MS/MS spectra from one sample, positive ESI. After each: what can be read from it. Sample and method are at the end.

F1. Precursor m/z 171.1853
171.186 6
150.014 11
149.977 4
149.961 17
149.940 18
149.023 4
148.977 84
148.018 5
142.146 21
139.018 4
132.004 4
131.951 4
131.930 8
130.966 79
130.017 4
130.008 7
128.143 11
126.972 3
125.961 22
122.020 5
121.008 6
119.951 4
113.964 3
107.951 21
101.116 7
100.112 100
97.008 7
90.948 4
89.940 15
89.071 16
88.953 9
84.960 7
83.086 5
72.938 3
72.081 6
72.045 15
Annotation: Ion C10H23N2+, likely [M+H]+ of C10H22N2; structure open. Much of the strong signal is not assigned to this ion. RT 102 s.

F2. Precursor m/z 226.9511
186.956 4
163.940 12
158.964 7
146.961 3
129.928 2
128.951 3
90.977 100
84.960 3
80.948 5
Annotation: Likely inorganic or metal-containing ion. RT 113 s.

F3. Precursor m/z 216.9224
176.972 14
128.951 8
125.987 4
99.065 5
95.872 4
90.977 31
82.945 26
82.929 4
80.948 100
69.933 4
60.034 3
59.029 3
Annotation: Likely salt cluster ion: C2O2ClF3Na3+. RT 108 s.

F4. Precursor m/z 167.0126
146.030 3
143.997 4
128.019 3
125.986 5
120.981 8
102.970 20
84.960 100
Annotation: Likely inorganic or metal-containing ion. RT 106 s.

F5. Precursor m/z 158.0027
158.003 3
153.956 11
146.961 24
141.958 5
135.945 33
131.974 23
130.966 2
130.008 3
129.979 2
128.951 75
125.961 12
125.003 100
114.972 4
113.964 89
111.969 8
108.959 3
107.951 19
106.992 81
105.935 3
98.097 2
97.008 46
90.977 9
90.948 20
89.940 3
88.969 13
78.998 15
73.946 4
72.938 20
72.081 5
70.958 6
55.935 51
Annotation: Likely iron adduct ion: FeC5H10O2+. A better scan would help confirm this. RT 95 s.

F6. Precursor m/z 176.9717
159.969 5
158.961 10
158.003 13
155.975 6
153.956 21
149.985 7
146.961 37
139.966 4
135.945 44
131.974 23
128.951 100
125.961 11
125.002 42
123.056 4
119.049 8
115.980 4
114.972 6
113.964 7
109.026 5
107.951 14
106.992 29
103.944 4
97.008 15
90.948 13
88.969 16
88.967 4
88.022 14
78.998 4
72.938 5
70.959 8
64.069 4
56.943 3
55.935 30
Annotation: Likely inorganic or metal-containing ion. RT 103 s.

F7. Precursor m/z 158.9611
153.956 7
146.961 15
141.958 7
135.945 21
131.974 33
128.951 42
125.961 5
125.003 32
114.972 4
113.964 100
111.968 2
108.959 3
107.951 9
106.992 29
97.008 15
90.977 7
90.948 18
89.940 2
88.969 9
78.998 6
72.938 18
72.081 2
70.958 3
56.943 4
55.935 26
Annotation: Likely inorganic or metal-containing ion. RT 94 s.

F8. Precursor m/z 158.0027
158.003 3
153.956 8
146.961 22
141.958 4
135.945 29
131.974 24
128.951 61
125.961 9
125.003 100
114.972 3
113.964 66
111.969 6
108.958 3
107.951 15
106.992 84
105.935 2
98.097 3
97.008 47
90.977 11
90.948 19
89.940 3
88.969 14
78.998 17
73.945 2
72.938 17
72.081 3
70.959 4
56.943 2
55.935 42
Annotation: Likely iron adduct ion: FeC5H10O2+. A better scan would help confirm this. RT 116 s.

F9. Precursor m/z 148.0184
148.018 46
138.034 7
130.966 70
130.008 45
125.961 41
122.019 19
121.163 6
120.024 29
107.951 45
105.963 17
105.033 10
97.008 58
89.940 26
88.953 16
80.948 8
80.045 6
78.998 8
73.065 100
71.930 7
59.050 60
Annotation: Likely iron adduct ion: FeC4H12O2+. A better scan would help confirm this. RT 103 s.

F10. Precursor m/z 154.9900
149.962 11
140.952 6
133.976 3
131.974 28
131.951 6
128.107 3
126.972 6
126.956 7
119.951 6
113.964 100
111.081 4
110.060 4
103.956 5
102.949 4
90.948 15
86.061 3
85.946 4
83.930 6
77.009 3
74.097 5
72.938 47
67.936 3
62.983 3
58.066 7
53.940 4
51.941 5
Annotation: Likely inorganic or metal-containing ion. RT 112 s.

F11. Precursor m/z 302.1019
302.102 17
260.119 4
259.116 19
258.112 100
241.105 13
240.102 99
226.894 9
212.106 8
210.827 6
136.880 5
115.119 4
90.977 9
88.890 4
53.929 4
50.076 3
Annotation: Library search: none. Candidate ion formulas, none certain: C16H16NO5+ (score 0.81, explains 44%). The first would be C16H15NO5 as [M+H]+. If C16H16NO5+: main product ions: 258.112 C15H16NO3+, 240.102 C15H14NO2+, 212.106 C14H14NO+. Neutral losses: CO2 to 258.112. RT 96 s.

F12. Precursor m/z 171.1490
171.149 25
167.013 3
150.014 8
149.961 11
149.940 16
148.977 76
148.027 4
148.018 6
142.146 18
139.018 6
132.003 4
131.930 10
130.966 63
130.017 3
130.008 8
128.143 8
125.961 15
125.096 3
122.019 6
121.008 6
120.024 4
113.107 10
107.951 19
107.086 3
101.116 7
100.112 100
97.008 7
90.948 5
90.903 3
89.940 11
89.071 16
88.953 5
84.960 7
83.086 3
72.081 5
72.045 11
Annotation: Ion C9H19N2O+, likely [M+H]+ of C9H18N2O; structure open. Much of the strong signal is not assigned to this ion. RT 115 s.

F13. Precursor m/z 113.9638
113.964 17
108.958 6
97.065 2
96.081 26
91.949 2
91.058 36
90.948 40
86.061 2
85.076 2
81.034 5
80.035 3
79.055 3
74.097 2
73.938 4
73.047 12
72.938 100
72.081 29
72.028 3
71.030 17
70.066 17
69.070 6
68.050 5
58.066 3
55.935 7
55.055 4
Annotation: Likely iron adduct ion: FeC2H4NO+. RT 115 s.

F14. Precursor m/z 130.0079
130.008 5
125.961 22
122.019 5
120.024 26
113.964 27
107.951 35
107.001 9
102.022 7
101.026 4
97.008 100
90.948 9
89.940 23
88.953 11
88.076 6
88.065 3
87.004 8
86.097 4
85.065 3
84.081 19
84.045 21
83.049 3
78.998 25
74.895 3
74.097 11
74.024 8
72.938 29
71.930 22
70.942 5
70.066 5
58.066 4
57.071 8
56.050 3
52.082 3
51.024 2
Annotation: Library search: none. No formula scored well. RT 97 s.

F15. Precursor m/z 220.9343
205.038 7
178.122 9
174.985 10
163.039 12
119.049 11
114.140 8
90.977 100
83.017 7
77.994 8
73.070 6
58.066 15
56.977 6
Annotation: Likely inorganic or metal-containing ion. RT 111 s.

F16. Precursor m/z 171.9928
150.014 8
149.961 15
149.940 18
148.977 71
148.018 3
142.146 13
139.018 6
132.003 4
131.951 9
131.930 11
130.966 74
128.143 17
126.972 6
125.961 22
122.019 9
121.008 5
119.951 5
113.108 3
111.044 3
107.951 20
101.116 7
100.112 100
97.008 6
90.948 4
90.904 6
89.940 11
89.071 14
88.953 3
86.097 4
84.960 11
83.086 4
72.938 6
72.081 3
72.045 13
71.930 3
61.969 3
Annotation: Likely inorganic or metal-containing ion. RT 104 s.

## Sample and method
Mass spectrometer: Q Exactive
Sample: run type: pooled QC
Title: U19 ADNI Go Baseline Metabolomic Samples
